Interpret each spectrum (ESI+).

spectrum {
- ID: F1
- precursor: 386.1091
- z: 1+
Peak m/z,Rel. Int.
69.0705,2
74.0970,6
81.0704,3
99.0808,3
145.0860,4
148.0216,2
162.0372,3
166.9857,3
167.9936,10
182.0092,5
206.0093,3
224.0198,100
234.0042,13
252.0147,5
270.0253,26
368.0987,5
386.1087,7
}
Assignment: Formula candidates: C16H20NO10+ (score 0.80, explains 84%). Under C16H20NO10+: fragment formulas: 368.0987 C16H18NO9+, 270.0253 C10H8NO8+, 252.0147 C10H6NO7+, 224.0198 C9H6NO6+, 182.0092 C7H4NO5+, 145.0860 C7H13O3+, 74.0970 C4H12N+. Eluted at 6.9 min.

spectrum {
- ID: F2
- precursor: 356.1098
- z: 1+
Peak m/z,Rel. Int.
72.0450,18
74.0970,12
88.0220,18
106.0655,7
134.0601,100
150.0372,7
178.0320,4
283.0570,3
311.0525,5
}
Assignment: Formula candidates: C15H22N3O3S2+ (score 0.73, explains 92%). The first would be C15H21N3O3S2 as [M+H]+. Under C15H22N3O3S2+: fragments: 311.0525 C13H15N2O3S2+, 150.0372 C8H8NS+, 134.0601 C8H8NO+, 106.0655 C7H8N+, 88.0220 C3H6NS+, 74.0970 C4H12N+, 72.0450 C3H6NO+. Eluted at 6.9 min.

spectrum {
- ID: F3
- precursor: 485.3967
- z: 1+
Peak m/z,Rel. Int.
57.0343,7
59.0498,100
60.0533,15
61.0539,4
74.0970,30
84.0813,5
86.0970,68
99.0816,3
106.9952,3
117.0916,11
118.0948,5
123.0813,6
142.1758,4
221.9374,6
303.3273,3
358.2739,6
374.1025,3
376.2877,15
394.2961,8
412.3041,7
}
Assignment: Small ions: 123.0813 C8H11O+, 117.0916 C6H13O2+, 86.0970 C5H12N+, 84.0813 C5H10N+, 74.0970 C4H12N+, 59.0498 C3H7O+. Possible markers: 86.0970 (leucine or isoleucine immonium). Eluted at 7.0 min.

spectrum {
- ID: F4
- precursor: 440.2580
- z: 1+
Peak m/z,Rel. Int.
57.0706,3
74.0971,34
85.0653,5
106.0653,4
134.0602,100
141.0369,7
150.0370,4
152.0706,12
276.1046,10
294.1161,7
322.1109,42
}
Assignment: Formula candidates: C22H38N3O4S+ (score 0.53, explains 61%). The first would be C22H37N3O4S as [M+H]+. Under C22H38N3O4S+: fragments: 294.1161 C15H20NO3S+, 152.0706 C8H10NO2+, 150.0370 C8H8NS+, 141.0369 C7H9OS+, 134.0602 C8H8NO+, 85.0653 C5H9O+, 74.0971 C4H12N+. Eluted at 7.0 min.

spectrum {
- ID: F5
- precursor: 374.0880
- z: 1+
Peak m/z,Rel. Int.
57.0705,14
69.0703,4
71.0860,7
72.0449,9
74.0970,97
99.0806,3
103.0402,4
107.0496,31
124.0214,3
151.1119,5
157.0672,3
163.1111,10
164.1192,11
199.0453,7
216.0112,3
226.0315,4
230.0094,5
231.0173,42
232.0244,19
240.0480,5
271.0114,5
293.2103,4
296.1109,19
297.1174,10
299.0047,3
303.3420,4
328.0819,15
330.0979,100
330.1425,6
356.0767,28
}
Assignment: Formula candidates: C18H16NO8+ (score 0.85, explains 77%). The first would be C18H15NO8 as [M+H]+. Under C18H16NO8+: fragment formulas: 356.0767 C18H14NO7+, 330.0979 C17H16NO6+, 328.0819 C17H14NO6+, 232.0244 C11H6NO5+, 107.0496 C7H7O+, 72.0449 C3H6NO+, 57.0705 C4H9+. Eluted at 7.0 min.

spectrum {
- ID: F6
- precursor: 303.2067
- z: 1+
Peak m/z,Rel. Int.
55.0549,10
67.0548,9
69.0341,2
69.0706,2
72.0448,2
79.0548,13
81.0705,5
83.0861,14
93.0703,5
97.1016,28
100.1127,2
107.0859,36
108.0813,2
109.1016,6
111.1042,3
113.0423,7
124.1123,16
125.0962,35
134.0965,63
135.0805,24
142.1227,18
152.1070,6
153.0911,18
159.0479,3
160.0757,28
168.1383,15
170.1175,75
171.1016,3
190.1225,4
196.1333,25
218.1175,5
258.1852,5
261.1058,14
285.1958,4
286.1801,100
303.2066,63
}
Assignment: The ion is C18H27N2O2+. (p = 0.97). Eluted at 7.0 min.
Peaks:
  303.2066 = C18H27N2O2+ (precursor)
  258.1852 = C17H24NO+ (CH3NO lost)
  218.1175 = C13H16NO2+ (C5H11N lost)
  196.1333 = C11H18NO2+
  170.1175 = C9H16NO2+
  168.1383 = C10H18NO+
  160.0757 = C10H10NO+
  153.0911 = C9H13O2+
  152.1070 = C9H14NO+
  142.1227 = C8H16NO+
  135.0805 = C9H11O+
  134.0965 = C9H12N+
  125.0962 = C8H13O+
  124.1123 = C8H14N+
  109.1016 = C8H13+
  107.0859 = C8H11+
  97.1016 = C7H13+
  93.0703 = C7H9+
  83.0861 = C6H11+
  81.0705 = C6H9+
  79.0548 = C6H7+
  67.0548 = C5H7+
  55.0549 = C4H7+

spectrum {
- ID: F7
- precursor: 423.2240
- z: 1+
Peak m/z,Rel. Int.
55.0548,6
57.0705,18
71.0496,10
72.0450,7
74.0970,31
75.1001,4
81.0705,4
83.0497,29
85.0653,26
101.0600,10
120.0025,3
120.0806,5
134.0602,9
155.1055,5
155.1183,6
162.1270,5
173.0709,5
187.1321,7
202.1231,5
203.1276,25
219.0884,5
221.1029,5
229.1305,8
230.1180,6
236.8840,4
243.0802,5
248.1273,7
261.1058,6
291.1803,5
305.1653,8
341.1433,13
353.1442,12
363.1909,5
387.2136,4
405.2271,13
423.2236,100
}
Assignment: Formula candidates: C20H31N4O6+ (score 0.13, explains 77%). Small ions: 155.1183 C8H15N2O+, 101.0600 C5H9O2+, 85.0653 C5H9O+, 83.0497 C5H7O+, 81.0705 C6H9+, 74.0970 C4H12N+, 72.0450 C3H6NO+, 71.0496 C4H7O+, 57.0705 C4H9+, 55.0548 C4H7+. Eluted at 7.0 min.

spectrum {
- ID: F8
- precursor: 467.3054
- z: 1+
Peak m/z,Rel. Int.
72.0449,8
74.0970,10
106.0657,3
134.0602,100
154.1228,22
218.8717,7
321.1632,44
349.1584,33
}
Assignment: Formula candidates: C24H43N4O3S+ (score 0.35, explains 67%). Small ions: 154.1228 C9H16NO+, 134.0602 C8H8NO+, 74.0970 C4H12N+, 72.0449 C3H6NO+. Eluted at 7.0 min.

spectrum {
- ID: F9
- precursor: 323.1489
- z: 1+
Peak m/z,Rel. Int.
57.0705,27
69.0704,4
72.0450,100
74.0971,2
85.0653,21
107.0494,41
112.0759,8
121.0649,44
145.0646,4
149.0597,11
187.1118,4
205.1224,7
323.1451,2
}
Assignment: C17H23O6+; most likely C17H22O6 as [M+H]+. No structure assigned. (p = 0.72). Eluted at 7.0 min.
Peaks:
  205.1224 = C13H17O2+
  149.0597 = C9H9O2+
  145.0646 = C10H9O+
  121.0649 = C8H9O+
  107.0494 = C7H7O+
  85.0653 = C5H9O+
  57.0705 = C4H9+

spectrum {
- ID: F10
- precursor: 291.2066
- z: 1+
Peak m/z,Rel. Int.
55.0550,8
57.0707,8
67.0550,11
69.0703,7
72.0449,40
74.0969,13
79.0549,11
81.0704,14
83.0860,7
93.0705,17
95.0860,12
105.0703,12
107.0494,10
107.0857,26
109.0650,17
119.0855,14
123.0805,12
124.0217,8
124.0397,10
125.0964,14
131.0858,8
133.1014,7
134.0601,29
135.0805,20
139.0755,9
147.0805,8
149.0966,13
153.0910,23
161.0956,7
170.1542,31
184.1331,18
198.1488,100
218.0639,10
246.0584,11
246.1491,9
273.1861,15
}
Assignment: Small ions: 170.1542 C10H20NO+, 149.0966 C10H13O+, 147.0805 C10H11O+, 135.0805 C9H11O+, 134.0601 C8H8NO+, 133.1014 C10H13+, 131.0858 C10H11+, 125.0964 C8H13O+, 124.0397 C6H6NO2+, 123.0805 C8H11O+, 119.0855 C9H11+, 109.0650 C7H9O+, 107.0857 C8H11+, 107.0494 C7H7O+, 105.0703 C8H9+, 95.0860 C7H11+, 93.0705 C7H9+, 83.0860 C6H11+, 81.0704 C6H9+, 79.0549 C6H7+, 74.0969 C4H12N+, 72.0449 C3H6NO+, 69.0703 C5H9+. Eluted at 7.1 min.

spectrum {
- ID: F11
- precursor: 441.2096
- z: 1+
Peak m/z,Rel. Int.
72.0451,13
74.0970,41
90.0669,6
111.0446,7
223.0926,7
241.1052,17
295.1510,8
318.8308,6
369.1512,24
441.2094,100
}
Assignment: Small ions: 111.0446 C6H7O2+, 74.0970 C4H12N+, 72.0451 C3H6NO+. Eluted at 7.1 min.

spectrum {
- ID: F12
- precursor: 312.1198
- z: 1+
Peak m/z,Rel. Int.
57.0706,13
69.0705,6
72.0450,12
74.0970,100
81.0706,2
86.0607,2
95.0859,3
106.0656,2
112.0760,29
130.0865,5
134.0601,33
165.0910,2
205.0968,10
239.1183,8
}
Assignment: Small ions: 134.0601 C8H8NO+, 130.0865 C6H12NO2+, 112.0760 C6H10NO+, 74.0970 C4H12N+, 72.0450 C3H6NO+, 69.0705 C5H9+. Eluted at 7.1 min.

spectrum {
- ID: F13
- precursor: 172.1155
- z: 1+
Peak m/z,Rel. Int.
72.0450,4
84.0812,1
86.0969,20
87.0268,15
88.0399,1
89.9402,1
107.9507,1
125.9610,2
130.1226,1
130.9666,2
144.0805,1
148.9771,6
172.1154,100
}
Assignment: Tentative composition C9H18NS+. (p = 0.80). Eluted at 7.1 min.
Peaks:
  172.1154 = C9H18NS+ (precursor)
  87.0268 = C4H7S+ (C5H11N lost)
  86.0969 = C5H12N+ (C4H6S lost)
  84.0812 = C5H10N+ (C4H8S lost)

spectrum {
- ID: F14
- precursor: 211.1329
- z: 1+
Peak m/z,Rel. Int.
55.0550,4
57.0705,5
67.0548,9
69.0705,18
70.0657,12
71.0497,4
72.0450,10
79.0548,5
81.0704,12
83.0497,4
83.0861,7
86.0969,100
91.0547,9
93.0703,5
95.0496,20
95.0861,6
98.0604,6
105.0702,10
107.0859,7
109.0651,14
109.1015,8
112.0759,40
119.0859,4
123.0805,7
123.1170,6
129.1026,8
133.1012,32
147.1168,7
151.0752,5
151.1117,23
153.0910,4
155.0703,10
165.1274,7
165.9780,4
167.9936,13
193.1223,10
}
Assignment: Precursor loses C2H4O2 to 151.1117. Small ions: 147.1168 C11H15+, 133.1012 C10H13+, 123.1170 C9H15+, 123.0805 C8H11O+, 109.1015 C8H13+, 109.0651 C7H9O+, 107.0859 C8H11+, 105.0702 C8H9+, 95.0861 C7H11+, 95.0496 C6H7O+, 93.0703 C7H9+, 91.0547 C7H7+, 86.0969 C5H12N+, 83.0861 C6H11+, 81.0704 C6H9+, 69.0705 C5H9+, 67.0548 C5H7+. Possible markers: 86.0969 (leucine or isoleucine immonium). Eluted at 7.1 min.

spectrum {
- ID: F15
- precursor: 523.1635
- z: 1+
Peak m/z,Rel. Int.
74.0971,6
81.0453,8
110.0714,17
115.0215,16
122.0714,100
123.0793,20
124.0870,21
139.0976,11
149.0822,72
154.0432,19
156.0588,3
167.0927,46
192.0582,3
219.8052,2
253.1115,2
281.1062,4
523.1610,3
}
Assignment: Small ions: 149.0822 C7H9N4+, 124.0870 C6H10N3+, 122.0714 C6H8N3+, 110.0714 C5H8N3+, 81.0453 C4H5N2+, 74.0971 C4H12N+. Possible markers: 110.0714 (histidine immonium). Eluted at 7.1 min.

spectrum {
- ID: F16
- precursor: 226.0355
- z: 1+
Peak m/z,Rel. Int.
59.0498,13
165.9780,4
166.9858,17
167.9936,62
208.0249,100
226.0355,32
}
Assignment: Tentatively 1-(1,3-benzothiazol-2-ylsulfanyl)propan-2-ol, CC(O)CSc1nc2ccccc2s1 (C10H11NOS2, [M+H]+). (p = 0.50). Eluted at 7.1 min.
Ranked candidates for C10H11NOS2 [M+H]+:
  50% 1-(1,3-benzothiazol-2-ylsulfanyl)propan-2-ol, CC(O)CSc1nc2ccccc2s1
  6% 3-(1,3-benzothiazol-2-ylsulfanyl)propan-1-ol, OCCCSc1nc2ccccc2s1
  44% other
Peaks:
  226.0355 = C10H12NOS2+ (precursor)
  208.0249 = C10H10NS2+ (H2O lost)
  167.9936 = C7H6NS2+ (C3H6O lost)
  166.9858 = C7H5NS2+•
  165.9780 = C7H4NS2+ (C3H8O lost)
  59.0498 = C3H7O+

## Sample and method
Acquired on: Q Exactive HF
Preparation in this study: Culture supernatant extracted by solid phase extraction (PPL); untargeted LC-MS/MS on Q Exactive HF.
Extract: solid phase extraction (PPL)
Material: culture supernatant
Dataset: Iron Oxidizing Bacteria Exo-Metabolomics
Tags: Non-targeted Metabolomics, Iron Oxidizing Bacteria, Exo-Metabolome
